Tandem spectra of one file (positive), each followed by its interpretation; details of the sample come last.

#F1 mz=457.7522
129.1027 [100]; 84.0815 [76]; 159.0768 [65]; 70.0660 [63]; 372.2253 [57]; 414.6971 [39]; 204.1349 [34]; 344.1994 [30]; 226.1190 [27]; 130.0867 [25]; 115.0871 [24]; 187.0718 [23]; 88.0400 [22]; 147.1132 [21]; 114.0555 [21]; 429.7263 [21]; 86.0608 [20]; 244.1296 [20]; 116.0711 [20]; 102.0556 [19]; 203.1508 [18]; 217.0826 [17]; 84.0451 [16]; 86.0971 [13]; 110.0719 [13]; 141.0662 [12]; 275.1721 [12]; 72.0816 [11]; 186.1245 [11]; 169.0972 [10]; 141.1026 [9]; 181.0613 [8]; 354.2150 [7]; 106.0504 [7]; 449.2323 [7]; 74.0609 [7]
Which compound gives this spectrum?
Fragments with one fitting formula: 159.0768 C6H11N2O3+, 84.0815 C5H10N+, 70.0660 C4H8N+. Possible markers: 84.0815 (lysine or pipecolate immonium), 70.0660 (proline immonium). Eluted at 411 s.

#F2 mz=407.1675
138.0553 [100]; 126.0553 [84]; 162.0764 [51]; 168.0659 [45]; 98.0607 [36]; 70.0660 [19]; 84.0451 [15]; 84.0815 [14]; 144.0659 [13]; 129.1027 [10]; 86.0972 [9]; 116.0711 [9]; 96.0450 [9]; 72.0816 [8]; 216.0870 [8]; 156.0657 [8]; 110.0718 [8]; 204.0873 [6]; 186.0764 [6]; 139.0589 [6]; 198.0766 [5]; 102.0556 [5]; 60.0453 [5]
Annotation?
Fragment formulas: 138.0553 C7H8NO2+, 126.0553 C6H8NO2+. Ion formula probably C16H27N2O10+. Likely class: Organooxygen compounds. Estimated probability 0.86. Eluted at 414 s.
Possible structures (probability): NAGOS-2, CC(=O)NC1C(O)OC(CO)C(OC2OC(CO)C(O)C(O)C2NC(C)=O)C1O as [M+H-H2O]+, p=0.30; CC(=O)NC1C(O)OC(COC2OC(CO)C(O)C(O)C2NC(C)=O)C(O)C1O as [M+H-H2O]+, p=0.05; CC(=O)NC1C(OC2C(CO)OC3OC(C)=NC3C2O)OC(CO)C(O)C1O as [M+H]+, p=0.04; CC(=O)NC1C(OC2C3COC(O3)C(NC(C)=O)C2O)OC(CO)C(O)C1O as [M+H]+, p=0.04; other, p=0.57

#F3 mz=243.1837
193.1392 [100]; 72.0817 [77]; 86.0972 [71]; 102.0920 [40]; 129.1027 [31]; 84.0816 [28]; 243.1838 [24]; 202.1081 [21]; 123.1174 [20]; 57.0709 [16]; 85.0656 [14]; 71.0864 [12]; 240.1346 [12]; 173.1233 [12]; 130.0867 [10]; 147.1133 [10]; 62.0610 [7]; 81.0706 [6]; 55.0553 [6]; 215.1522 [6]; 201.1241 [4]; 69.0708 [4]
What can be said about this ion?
Fragments with one fitting formula: 102.0920 C5H12NO+, 86.0972 C5H12N+, 72.0817 C4H10N+. Possible markers: 86.0972 (leucine or isoleucine immonium). Eluted at 416 s.

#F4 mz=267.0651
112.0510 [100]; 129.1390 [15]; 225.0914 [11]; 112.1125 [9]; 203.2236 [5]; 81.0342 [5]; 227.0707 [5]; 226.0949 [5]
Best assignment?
Fragments with one fitting formula: 112.1125 C7H14N+, 112.0510 C4H6N3O+, 81.0342 C5H5O+. Formula candidates: C11H12ClN4O2+ 0.22. Eluted at 416 s.

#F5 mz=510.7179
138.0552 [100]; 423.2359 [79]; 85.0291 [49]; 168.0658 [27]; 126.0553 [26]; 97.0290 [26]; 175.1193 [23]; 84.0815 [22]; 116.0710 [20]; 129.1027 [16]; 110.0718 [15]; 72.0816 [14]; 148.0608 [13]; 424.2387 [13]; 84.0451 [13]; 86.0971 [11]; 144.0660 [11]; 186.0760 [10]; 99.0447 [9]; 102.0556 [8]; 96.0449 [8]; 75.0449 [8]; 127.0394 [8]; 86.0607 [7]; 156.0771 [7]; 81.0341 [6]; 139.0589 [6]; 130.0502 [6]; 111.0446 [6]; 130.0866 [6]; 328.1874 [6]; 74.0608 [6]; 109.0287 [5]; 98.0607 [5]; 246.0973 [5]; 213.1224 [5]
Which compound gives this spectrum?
Fragments with one fitting formula: 97.0290 C5H5O2+, 85.0291 C4H5O2+, 84.0815 C5H10N+. Possible markers: 84.0815 (lysine or pipecolate immonium). Eluted at 419 s.

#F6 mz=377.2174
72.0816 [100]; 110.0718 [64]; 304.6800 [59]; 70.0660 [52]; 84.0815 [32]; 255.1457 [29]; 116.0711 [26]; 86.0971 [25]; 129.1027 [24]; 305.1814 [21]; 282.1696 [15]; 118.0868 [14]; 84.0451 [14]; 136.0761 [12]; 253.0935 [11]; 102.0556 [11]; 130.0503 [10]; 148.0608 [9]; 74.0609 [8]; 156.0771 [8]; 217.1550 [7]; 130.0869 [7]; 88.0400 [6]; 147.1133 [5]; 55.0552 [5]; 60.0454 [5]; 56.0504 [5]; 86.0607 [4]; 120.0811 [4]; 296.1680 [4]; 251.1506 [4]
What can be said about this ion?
Fragments with one fitting formula: 110.0718 C5H8N3+, 72.0816 C4H10N+, 70.0660 C4H8N+. Possible markers: 110.0718 (histidine immonium), 70.0660 (proline immonium). Eluted at 420 s.

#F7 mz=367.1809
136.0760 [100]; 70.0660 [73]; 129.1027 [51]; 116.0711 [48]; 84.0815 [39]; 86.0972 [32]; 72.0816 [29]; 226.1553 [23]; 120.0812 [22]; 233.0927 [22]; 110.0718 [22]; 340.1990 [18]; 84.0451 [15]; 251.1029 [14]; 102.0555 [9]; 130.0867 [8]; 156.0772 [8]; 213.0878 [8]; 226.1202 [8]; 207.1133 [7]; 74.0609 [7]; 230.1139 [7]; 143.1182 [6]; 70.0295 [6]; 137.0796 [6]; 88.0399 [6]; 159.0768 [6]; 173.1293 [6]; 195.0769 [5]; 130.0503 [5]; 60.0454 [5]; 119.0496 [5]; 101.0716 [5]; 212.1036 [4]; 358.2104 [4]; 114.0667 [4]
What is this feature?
Fragments with one fitting formula: 116.0711 C5H10NO2+, 84.0815 C5H10N+, 70.0660 C4H8N+. Possible markers: 84.0815 (lysine or pipecolate immonium), 70.0660 (proline immonium). Eluted at 423 s.

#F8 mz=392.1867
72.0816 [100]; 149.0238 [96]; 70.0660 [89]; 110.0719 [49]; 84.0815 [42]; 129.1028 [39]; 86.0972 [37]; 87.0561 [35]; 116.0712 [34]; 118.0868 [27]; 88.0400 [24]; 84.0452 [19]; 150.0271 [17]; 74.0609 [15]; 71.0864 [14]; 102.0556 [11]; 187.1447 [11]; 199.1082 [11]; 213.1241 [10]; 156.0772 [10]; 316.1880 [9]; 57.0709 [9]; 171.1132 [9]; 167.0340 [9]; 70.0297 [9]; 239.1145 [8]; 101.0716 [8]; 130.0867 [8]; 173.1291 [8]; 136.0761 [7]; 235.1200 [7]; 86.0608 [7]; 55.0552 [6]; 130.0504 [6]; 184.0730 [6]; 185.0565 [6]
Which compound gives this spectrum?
Fragments with one fitting formula: 84.0815 C5H10N+, 72.0816 C4H10N+, 70.0660 C4H8N+. Possible markers: 84.0815 (lysine or pipecolate immonium), 70.0660 (proline immonium). Eluted at 423 s.

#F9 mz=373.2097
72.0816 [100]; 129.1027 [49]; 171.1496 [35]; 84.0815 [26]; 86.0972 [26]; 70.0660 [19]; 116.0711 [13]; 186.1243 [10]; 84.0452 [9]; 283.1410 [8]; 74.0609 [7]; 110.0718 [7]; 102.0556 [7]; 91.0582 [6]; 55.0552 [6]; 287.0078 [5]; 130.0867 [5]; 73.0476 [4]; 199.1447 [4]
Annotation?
Fragments with one fitting formula: 86.0972 C5H12N+, 84.0815 C5H10N+, 72.0816 C4H10N+. Possible markers: 86.0972 (leucine or isoleucine immonium), 84.0815 (lysine or pipecolate immonium). Eluted at 425 s.

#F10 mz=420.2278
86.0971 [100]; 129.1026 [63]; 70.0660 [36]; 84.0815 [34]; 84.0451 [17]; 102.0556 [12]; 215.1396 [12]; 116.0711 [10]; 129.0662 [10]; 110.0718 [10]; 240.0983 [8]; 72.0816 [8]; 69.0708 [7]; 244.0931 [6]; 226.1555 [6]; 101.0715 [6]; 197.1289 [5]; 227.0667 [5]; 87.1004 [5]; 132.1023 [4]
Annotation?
Fragments with one fitting formula: 86.0971 C5H12N+, 84.0815 C5H10N+, 70.0660 C4H8N+. Possible markers: 86.0971 (leucine or isoleucine immonium), 84.0815 (lysine or pipecolate immonium), 70.0660 (proline immonium). Formula candidates: C17H34N5O5S+ 0.13. Eluted at 425 s.

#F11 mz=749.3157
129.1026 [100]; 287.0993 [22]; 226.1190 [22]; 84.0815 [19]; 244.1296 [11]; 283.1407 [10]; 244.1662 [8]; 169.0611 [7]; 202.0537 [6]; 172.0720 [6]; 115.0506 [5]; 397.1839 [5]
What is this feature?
Fragments with one fitting formula: 172.0720 C6H10N3O3+, 169.0611 C7H9N2O3+, 84.0815 C5H10N+. Possible markers: 84.0815 (lysine or pipecolate immonium). Eluted at 426 s.

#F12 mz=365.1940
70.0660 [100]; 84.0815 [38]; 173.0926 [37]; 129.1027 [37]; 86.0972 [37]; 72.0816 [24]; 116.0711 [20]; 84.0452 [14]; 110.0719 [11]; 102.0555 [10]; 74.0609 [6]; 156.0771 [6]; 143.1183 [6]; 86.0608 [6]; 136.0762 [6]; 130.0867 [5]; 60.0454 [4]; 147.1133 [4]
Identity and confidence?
Fragments with one fitting formula: 173.0926 C7H13N2O3+, 84.0815 C5H10N+, 70.0660 C4H8N+. Possible markers: 84.0815 (lysine or pipecolate immonium), 70.0660 (proline immonium). Formula candidates: C16H25N6O4+ 0.15. Eluted at 430 s.

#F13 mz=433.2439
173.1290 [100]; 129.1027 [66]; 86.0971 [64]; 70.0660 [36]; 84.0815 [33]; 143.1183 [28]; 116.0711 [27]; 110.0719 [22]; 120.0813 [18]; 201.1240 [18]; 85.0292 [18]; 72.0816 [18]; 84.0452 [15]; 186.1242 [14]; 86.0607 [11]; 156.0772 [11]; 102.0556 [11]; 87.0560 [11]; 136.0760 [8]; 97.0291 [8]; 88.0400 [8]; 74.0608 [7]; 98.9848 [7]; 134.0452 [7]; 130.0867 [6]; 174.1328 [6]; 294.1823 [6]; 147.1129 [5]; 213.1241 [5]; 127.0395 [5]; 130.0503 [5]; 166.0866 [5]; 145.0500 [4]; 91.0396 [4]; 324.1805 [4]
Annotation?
Fragments with one fitting formula: 86.0971 C5H12N+, 84.0815 C5H10N+, 70.0660 C4H8N+. Possible markers: 86.0971 (leucine or isoleucine immonium), 84.0815 (lysine or pipecolate immonium), 70.0660 (proline immonium). Eluted at 430 s.

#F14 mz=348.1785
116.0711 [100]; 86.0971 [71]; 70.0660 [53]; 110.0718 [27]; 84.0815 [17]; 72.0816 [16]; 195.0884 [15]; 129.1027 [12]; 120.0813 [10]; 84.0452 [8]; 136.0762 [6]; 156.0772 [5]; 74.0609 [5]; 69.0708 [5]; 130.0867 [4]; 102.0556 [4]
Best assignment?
Fragments with one fitting formula: 116.0711 C5H10NO2+, 86.0971 C5H12N+, 70.0660 C4H8N+. Possible markers: 86.0971 (leucine or isoleucine immonium), 70.0660 (proline immonium). Eluted at 431 s.

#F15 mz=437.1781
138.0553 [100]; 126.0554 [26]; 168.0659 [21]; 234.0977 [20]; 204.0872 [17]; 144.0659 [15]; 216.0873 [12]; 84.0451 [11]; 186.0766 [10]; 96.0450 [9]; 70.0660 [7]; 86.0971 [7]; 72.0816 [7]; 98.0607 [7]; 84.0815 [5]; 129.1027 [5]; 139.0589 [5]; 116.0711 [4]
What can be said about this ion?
Losses from the precursor: C8H13NO5 to 234.0977. Assigned ions: 234.0977 C9H16NO6+, 204.0872 C8H14NO5+, 168.0659 C8H10NO3+, 144.0659 C6H10NO3+, 138.0553 C7H8NO2+, 126.0554 C6H8NO2+. [M+H]+ of C17H28N2O11; a weak lead is (NAG)(anMUR)-None, CC(=O)NC1C(OC2C3COC(O3)C(N)C2OC(C)C(=O)O)OC(CO)C(O)C1O or something close to it. Likely class: Organooxygen compounds. Estimated probability 0.60. Eluted at 432 s.
Possible structures for C17H28N2O11 [M+H]+ (probability): (NAG)(anMUR)-None, CC(=O)NC1C(OC2C3COC(O3)C(N)C2OC(C)C(=O)O)OC(CO)C(O)C1O, p=0.10; other, p=0.90

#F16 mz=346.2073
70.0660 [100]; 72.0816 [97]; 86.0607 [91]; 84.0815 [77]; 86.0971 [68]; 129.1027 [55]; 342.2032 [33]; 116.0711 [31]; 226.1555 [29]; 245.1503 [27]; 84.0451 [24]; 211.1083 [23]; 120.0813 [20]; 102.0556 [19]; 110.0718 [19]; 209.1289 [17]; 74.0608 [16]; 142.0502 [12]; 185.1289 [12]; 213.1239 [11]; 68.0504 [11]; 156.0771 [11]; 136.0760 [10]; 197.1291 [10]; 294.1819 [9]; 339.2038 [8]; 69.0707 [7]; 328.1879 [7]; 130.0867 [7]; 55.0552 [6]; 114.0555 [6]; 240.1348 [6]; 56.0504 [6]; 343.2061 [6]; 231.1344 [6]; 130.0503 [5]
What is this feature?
Fragments with one fitting formula: 86.0607 C4H8NO+, 72.0816 C4H10N+, 70.0660 C4H8N+. Possible markers: 70.0660 (proline immonium). Eluted at 432 s.

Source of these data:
Organism: Mus musculus
Mass spectrometer: Q-Exactive
Study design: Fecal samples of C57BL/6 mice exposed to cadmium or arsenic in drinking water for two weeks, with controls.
Method: nanoLC Q-Exactive positive DDA
Medium: drinking water
Strain: C57BL/6
Time: 2 weeks exposure
Material: feces
Study: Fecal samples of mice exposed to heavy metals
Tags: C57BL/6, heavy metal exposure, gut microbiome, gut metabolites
